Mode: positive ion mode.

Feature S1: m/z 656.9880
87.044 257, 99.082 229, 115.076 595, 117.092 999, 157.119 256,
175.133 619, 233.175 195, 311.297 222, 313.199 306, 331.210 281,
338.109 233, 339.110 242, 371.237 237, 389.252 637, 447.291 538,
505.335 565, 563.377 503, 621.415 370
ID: By mass alone: 99.082 C6H11O+, 87.044 C4H7O2+. Observed at 8.9 min.

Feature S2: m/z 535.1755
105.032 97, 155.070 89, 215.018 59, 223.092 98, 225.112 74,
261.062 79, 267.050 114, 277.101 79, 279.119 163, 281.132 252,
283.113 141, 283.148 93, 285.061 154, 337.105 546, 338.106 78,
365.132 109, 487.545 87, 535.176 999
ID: Candidate ion formulas, none certain: C21H31N2O14+ (95% of fragment height). Observed at 2.7 min.

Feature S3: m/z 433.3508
81.069 47 = C6H9+, 89.061 59, 95.086 117 = C7H11+, 109.102 187 = C8H13+, 110.106 61,
111.116 47 = C8H15+, 123.117 134 = C9H15+, 137.133 86 = C10H17+, 285.277 61 = C18H37O2+ (C6H12O4 lost), 311.294 80 = C20H39O2+ (C4H10O4 lost),
341.304 999 = C21H41O3+ (C3H8O3 lost), 342.308 182, 415.334 72
ID: [M+H]+ of C24H48O6; a weak lead is 3-(2,3-Dihydroxypropoxy)-2-hydroxypropyl stearate, CCCCCCCCCCCCCCCCCC(=O)OCC(O)COCC(O)CO or something close to it. Class: Glycerolipids. Observed at 8.2 min.
Chance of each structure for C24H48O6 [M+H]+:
  3-(2,3-Dihydroxypropoxy)-2-hydroxypropyl stearate, CCCCCCCCCCCCCCCCCC(=O)OCC(O)COCC(O)CO, p=54%
  [2-(2,3-dihydroxypropoxy)-3-hydroxypropyl] octadecanoate, CCCCCCCCCCCCCCCCCC(=O)OCC(CO)OCC(O)CO, p=9%
  CC(C)CCCCCCCCCCCCCCC(=O)OCC(O)COCC(O)CO, p=4%
  CCCCCCCCCCCCCCCCCC(=O)OC(CO)COCC(O)CO, p=3%
  none of these, p=30%

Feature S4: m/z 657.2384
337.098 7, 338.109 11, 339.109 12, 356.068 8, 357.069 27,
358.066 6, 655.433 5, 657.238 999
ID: Candidate ion formulas, none certain: C30H41O16+ (90% of fragment height). Observed at 8.4 min.

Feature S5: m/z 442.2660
93.071 56 = C7H9+, 156.076 70 = C6H10N3O2+, 199.059 55, 215.026 59, 215.058 45,
217.072 89, 233.077 75 = C8H13N2O6+, 235.083 218 = C10H11N4O3+, 267.154 80 = C10H23N2O6+ (C10H13N3 lost), 281.105 47,
281.129 67 = C17H17N2O2+ (C3H19N3O4 lost), 283.117 53 = C14H19O6+ (C6H17N5 lost), 299.086 46, 301.123 86, 396.260 190 = C19H34N5O4+ (CH2O2 lost),
397.264 74, 425.214 70, 442.266 999 = C20H36N5O6+ (precursor)
ID: C20H36N5O6+; most likely C20H35N5O6 as [M+H]+. No structure assigned. This scan alone may not settle the call. Observed at 3.1 min.
Chance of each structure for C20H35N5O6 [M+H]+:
  CCC(C)C(NC(=O)C1CCCN1C(=O)C(NC(=O)C(N)CC(N)=O)C(C)C)C(=O)O (in silico), p=9%
  CC(C)CC(NC(=O)C1CCCN1C(=O)C(NC(=O)C(N)CC(N)=O)C(C)C)C(=O)O (in silico), p=5%
  none of these, p=86%

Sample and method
Sample origin: Homo sapiens
Acquired on: maXis
Preparation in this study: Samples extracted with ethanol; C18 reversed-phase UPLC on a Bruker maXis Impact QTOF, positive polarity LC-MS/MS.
Clinical group: healthy late preterm infant
Method: C18 RP-UPLC maXis Impact positive mode
Material: feces
Tags: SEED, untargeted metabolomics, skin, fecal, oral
